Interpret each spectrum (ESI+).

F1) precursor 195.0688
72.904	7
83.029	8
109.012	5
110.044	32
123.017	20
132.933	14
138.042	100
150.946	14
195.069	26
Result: Likely inorganic or metal-containing ion. This scan alone may not settle the call. Observed at 9.8 min.

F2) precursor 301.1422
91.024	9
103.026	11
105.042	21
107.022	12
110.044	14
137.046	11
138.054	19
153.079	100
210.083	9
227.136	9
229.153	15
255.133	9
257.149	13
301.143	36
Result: By mass alone: 137.046 C5H5N4O+. Observed at 3.9 min.

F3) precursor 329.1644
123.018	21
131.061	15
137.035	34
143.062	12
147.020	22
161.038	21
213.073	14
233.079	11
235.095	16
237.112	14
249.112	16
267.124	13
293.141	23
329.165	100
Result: Likely calcium adduct ion: CaC16H28NO2Na+. Observed at 3.6 min.

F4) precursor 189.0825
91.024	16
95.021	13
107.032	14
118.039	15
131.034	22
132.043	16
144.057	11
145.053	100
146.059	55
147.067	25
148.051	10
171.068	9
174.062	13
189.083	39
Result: No confident match or formula. Observed at 3.7 min.

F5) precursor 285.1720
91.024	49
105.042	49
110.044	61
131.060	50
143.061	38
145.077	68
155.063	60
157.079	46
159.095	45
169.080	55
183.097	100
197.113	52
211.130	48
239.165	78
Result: By mass alone: 131.060 C8H7N2+. Observed at 3.2 min.

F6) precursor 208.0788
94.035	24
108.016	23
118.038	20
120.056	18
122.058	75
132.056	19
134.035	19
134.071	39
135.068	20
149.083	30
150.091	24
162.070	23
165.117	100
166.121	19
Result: By mass alone: 150.091 C9H12NO+, 134.071 C7H8N3+. Observed at 3.4 min.

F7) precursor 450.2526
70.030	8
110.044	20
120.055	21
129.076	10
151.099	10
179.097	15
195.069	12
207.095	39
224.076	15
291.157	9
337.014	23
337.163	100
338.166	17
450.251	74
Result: Unassigned. Observed at 4.1 min.

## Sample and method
Source: Paenibacillus
Mass spectrometer: impact HD
Medium: Nutrient Broth
Time: 48 h
Treatment: coffee extract
Material: bacterial culture extract
Title: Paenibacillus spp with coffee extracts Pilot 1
